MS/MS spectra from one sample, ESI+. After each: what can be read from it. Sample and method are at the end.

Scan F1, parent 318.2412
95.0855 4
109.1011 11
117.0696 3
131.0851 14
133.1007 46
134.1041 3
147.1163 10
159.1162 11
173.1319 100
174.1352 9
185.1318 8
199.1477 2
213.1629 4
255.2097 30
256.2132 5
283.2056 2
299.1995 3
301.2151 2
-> [M+NH4]+ of C20H28O2; a weak lead is dehydroabietic acid, CC(C)c1ccc2c(c1)CCC1C(C)(C(=O)O)CCCC21C or something close to it. Estimated probability 0.54. RT 10.2 min.
Fragment ions: 109.1011 = C8H13+; 131.0851 = C10H11+; 133.1007 = C10H13+; 147.1163 = C11H15+; 159.1162 = C12H15+; 173.1319 = C13H17+; 185.1318 = C14H17+; 213.1629 = C16H21+; 255.2097 = C19H27+ loss of CH5NO2
Candidates for C20H28O2 [M+NH4]+, with the chance of each: dehydroabietic acid, CC(C)c1ccc2c(c1)CCC1C(C)(C(=O)O)CCCC21C, p=33%; CC(C)c1ccc2c(c1)CCC1C(C)(OC=O)CCCC21C, p=11%; CC(C)c1ccc2c(c1)CCC1C2(C)CCC(O)C1(C)C=O, p=3%; something else, p=53%

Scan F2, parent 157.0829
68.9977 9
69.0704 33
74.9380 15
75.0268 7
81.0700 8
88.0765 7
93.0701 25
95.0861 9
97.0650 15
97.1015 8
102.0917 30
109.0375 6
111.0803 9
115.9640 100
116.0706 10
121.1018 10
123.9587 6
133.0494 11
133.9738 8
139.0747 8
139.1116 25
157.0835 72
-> Composition C6H14NaO3+; not identified further. Another ion of the same compound would help confirm this. Much of the strong signal is not assigned to this ion. RT 10.2 min.

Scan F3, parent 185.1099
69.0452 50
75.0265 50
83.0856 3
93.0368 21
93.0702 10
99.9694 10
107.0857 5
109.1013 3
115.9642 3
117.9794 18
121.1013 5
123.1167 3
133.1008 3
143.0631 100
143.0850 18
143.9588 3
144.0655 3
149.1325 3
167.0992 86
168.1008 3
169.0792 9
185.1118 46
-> Neutral losses: H2O to 167.0992, C3H6 to 143.0631. By mass alone: 107.0857 C8H11+, 93.0702 C7H9+, 69.0452 C3H5N2+. No confident formula. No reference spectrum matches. RT 10.2 min.

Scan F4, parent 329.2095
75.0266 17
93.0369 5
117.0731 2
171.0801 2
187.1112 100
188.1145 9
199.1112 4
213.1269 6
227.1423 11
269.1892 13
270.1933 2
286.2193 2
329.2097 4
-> [M+H]+ of C21H28O3; a weak lead is methyl 7-oxodehydroabietate, COC(=O)C1(C)CCCC2(C)c3ccc(C(C)C)cc3C(=O)CC12 or something close to it. Estimated probability 0.51. RT 10.3 min.
Fragment ions: 187.1112 = C13H15O+; 199.1112 = C14H15O+; 213.1269 = C15H17O+; 227.1423 = C16H19O+; 269.1892 = C19H25O+ loss of C2H4O2; 329.2097 = precursor
Candidates for C21H28O3 [M+H]+, with the chance of each: methyl 7-oxodehydroabietate, COC(=O)C1(C)CCCC2(C)c3ccc(C(C)C)cc3C(=O)CC12, p=41%; COC(=O)C1(C)CCCC2(C)c3cc(O)c(C(C)C)cc3C=CC12, p=9%; C=C(C)c1cc(O)cc2c1CCC1C(C)(C(=O)OC)CCCC21C, p=7%; something else, p=43%

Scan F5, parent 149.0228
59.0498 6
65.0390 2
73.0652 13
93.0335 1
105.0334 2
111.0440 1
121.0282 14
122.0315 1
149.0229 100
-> Composition C8H5O3+; not identified further. May be an in-source fragment. RT 10.3 min.

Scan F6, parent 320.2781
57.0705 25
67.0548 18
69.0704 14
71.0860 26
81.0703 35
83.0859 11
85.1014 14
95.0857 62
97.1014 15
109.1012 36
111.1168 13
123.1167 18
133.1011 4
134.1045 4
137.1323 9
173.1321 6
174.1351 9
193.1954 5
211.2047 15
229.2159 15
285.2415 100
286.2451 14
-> C17H38NO4+; most likely C17H34O4 as [M+NH4]+. No structure assigned. Likely class: Glycerolipids. Estimated probability 0.99. RT 10.3 min.
Fragment ions: 57.0705 = C4H9+; 67.0548 = C5H7+; 69.0704 = C5H9+; 71.0860 = C5H11+; 81.0703 = C6H9+; 83.0859 = C6H11+; 85.1014 = C6H13+; 95.0857 = C7H11+; 97.1014 = C7H13+; 109.1012 = C8H13+; 111.1168 = C8H15+; 123.1167 = C9H15+; 133.1011 = C10H13+; 137.1323 = C10H17+; 173.1321 = C13H17+; 193.1954 = C14H25+; 211.2047 = C14H27O+; 229.2159 = C14H29O2+ loss of C3H9NO2; 285.2415 = C17H33O3+ loss of H2O + NH3

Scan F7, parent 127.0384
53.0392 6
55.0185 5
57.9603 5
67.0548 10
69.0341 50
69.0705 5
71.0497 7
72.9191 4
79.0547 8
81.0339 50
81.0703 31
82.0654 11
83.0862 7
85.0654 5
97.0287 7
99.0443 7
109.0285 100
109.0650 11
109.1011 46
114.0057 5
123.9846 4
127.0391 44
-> Best ion formula, uncertain: C6H7O3+. Estimated probability 0.90. RT 10.3 min.
Fragment ions: 53.0392 = C4H5+ loss of C2H2O3; 55.0185 = C3H3O+ loss of C3H4O2; 69.0341 = C4H5O+ loss of C2H2O2; 71.0497 = C4H7O+ loss of C2O2; 81.0339 = C5H5O+ loss of CH2O2; 97.0287 = C5H5O2+ loss of CH2O; 99.0443 = C5H7O2+ loss of CO; 109.0285 = C6H5O2+ loss of H2O; 127.0391 = precursor

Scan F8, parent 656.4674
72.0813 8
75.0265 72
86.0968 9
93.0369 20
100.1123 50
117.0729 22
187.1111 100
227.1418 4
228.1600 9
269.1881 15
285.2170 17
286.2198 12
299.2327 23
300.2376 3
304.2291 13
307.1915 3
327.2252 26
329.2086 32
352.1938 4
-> By mass alone: 100.1123 C6H14N+, 86.0968 C5H12N+, 72.0813 C4H10N+. No confident formula. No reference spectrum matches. RT 10.3 min.

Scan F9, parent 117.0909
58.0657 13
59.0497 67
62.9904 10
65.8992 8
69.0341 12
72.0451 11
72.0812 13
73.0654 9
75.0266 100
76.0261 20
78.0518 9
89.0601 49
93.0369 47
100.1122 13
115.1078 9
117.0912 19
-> Composition C6H13O2+; not identified further. This scan alone may not settle the call. Much of the strong signal is not assigned to this ion. RT 10.4 min.

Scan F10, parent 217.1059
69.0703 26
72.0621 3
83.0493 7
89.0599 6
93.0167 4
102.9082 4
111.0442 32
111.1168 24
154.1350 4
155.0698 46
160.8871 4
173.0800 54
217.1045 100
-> Formula candidates: C10H17O5+, score 0.86. Top candidate: [M+H]+ of C10H16O5. Under C10H17O5+: peaks explained: 173.0800 C8H13O4+, 155.0698 C8H11O3+, 111.1168 C8H15+, 111.0442 C6H7O2+, 89.0599 C4H9O2+, 83.0493 C5H7O+, 69.0703 C5H9+. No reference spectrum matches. RT 10.4 min.

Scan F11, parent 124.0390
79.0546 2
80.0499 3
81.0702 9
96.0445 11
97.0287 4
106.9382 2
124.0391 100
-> C6H6NO2+; most likely C6H5NO2 as [M+H]+. No structure assigned. Estimated probability 0.88. RT 10.4 min.
Fragment ions: 80.0499 = C5H6N+ loss of CO2; 96.0445 = C5H6NO+ loss of CO; 97.0287 = C5H5O2+ loss of HCN; 124.0391 = precursor
Candidates for C6H5NO2 [M+H]+, with the chance of each: nicotinic acid, O=C(O)c1cccnc1, p=33%; Isonicotinic acid, O=C(O)c1ccncc1, p=7%; something else, p=60%

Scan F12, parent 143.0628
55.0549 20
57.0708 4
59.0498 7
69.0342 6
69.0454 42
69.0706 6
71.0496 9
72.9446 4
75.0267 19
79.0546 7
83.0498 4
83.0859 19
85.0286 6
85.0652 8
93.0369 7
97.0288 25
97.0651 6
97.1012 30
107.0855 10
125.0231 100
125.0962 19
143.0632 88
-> Best ion formula, uncertain: C6H11N2S+. This spectrum alone may not be enough to confirm it. RT 10.4 min.

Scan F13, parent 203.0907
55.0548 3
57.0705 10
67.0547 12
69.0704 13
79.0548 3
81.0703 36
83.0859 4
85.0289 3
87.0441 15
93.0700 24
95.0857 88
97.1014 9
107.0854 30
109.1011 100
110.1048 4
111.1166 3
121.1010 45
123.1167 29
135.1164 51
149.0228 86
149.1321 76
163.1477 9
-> Best ion formula, uncertain: C9H15O5+. This spectrum alone may not be enough to confirm it. Estimated probability 0.60. RT 10.4 min.
Fragment ions: 57.0705 = C4H9+; 67.0547 = C5H7+; 69.0704 = C5H9+; 81.0703 = C6H9+; 87.0441 = C4H7O2+; 93.0700 = C7H9+; 95.0857 = C7H11+; 97.1014 = C7H13+; 107.0854 = C8H11+ loss of CH4O5

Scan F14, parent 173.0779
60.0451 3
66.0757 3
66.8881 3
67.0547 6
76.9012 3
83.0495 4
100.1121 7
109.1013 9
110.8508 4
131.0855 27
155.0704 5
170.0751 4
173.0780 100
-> Composition C6H14NaO4+; not identified further. Another ion of the same compound would help confirm this. RT 10.5 min.

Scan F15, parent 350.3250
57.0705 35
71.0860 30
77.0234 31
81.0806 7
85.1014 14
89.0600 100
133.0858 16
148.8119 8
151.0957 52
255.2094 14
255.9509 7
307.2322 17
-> [M+NH4]+ of C19H40O4; a weak lead is 2-[2-(2-tridecoxyethoxy)ethoxy]ethanol, CCCCCCCCCCCCCOCCOCCOCCO or something close to it. Estimated probability 0.67. RT 10.5 min.
Fragment ions: 57.0705 = C4H9+; 71.0860 = C5H11+; 77.0234 = C2H5O3+; 85.1014 = C6H13+; 151.0957 = C6H15O4+
Candidates for C19H40O4 [M+NH4]+, with the chance of each: 2-[2-(2-tridecoxyethoxy)ethoxy]ethanol, CCCCCCCCCCCCCOCCOCCOCCO, p=67%; 2-[2-[2-(11-methyldodecoxy)ethoxy]ethoxy]ethanol, CC(C)CCCCCCCCCCOCCOCCOCCO, p=4%; something else, p=29%

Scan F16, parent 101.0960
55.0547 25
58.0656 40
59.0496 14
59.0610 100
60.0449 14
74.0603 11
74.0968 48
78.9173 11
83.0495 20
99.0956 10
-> C6H13O+; most likely C6H12O as [M+H]+. No structure assigned. Much of the strong signal is not assigned to this ion. RT 10.5 min.

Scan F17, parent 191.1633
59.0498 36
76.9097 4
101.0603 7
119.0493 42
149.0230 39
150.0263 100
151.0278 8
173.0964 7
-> Best ion formula, uncertain: C10H23O3+. Much of the strong signal is not assigned to this ion. RT 10.5 min.

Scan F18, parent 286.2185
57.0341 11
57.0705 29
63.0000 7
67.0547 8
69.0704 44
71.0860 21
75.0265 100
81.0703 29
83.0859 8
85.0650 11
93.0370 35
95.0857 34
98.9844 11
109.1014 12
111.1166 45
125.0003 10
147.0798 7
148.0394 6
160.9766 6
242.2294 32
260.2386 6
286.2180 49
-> Formula candidates: C16H32NOS+, score 0.73. Top candidate: [M+H]+ of C16H31NOS. Under C16H32NOS+: main product ions: 111.1166 C8H15+, 109.1014 C8H13+, 95.0857 C7H11+, 93.0370 C3H9OS+, 85.0650 C5H9O+, 83.0859 C6H11+, 81.0703 C6H9+, 75.0265 C3H7S+, 71.0860 C5H11+, 69.0704 C5H9+, 67.0547 C5H7+, 57.0705 C4H9+, 57.0341 C3H5O+. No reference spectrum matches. RT 10.5 min.

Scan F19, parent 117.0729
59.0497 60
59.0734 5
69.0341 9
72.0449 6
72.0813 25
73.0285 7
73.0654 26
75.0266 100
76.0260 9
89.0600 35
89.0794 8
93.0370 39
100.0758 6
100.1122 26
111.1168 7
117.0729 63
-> Neutral losses: C3H6 to 75.0266. No confident formula. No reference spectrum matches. RT 10.5 min.

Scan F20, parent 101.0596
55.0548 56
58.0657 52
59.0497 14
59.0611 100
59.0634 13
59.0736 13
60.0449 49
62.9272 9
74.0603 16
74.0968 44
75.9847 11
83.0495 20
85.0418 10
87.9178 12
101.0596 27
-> Composition C5H9O2+; not identified further. Much of the strong signal is not assigned to this ion. RT 10.6 min.

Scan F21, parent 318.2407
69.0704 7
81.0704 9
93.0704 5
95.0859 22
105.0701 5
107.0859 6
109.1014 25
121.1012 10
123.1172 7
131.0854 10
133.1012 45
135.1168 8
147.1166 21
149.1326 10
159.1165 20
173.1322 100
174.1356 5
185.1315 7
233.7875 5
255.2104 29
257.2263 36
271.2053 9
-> [M+NH4]+ of C20H28O2; a weak lead is dehydroabietic acid, CC(C)c1ccc2c(c1)CCC1C(C)(C(=O)O)CCCC21C or something close to it. Estimated probability 0.52. RT 10.6 min.
Fragment ions: 69.0704 = C5H9+; 81.0704 = C6H9+; 93.0704 = C7H9+; 95.0859 = C7H11+; 105.0701 = C8H9+; 107.0859 = C8H11+; 109.1014 = C8H13+; 121.1012 = C9H13+; 123.1172 = C9H15+; 131.0854 = C10H11+; 133.1012 = C10H13+; 135.1168 = C10H15+; 147.1166 = C11H15+; 149.1326 = C11H17+; 159.1165 = C12H15+; 173.1322 = C13H17+; 185.1315 = C14H17+; 255.2104 = C19H27+ loss of CH5NO2; 257.2263 = C19H29+ loss of CH3NO2; 271.2053 = C19H27O+ loss of CH5NO
Candidates for C20H28O2 [M+NH4]+, with the chance of each: dehydroabietic acid, CC(C)c1ccc2c(c1)CCC1C(C)(C(=O)O)CCCC21C, p=32%; CC(C)c1ccc2c(c1)CCC1C(C)(OC=O)CCCC21C, p=11%; CC(C)c1ccc2c(c1)CCC1C2(C)CCC(O)C1(C)C=O, p=3%; something else, p=54%

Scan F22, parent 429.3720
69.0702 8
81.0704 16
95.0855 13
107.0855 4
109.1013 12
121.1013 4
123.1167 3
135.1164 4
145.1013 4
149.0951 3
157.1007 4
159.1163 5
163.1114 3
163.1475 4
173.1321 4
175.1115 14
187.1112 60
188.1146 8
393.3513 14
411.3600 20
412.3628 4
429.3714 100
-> Composition C29H49O2+; not identified further. This scan alone may not settle the call. Estimated probability 0.96. RT 10.6 min.
Fragment ions: 69.0702 = C5H9+; 81.0704 = C6H9+; 95.0855 = C7H11+; 107.0855 = C8H11+; 109.1013 = C8H13+; 121.1013 = C9H13+; 123.1167 = C9H15+; 135.1164 = C10H15+; 145.1013 = C11H13+; 149.0951 = C10H13O+; 157.1007 = C12H13+; 159.1163 = C12H15+; 163.1114 = C11H15O+; 163.1475 = C12H19+; 173.1321 = C13H17+; 175.1115 = C12H15O+; 187.1112 = C13H15O+; 393.3513 = C29H45+ loss of 2 H2O; 411.3600 = C29H47O+ loss of H2O; 429.3714 = precursor

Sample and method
The study covers: Bacteria, Fungi
Mass spectrometer: Q Exactive Plus
Setting: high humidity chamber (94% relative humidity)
Material: building material coupon swab
Study: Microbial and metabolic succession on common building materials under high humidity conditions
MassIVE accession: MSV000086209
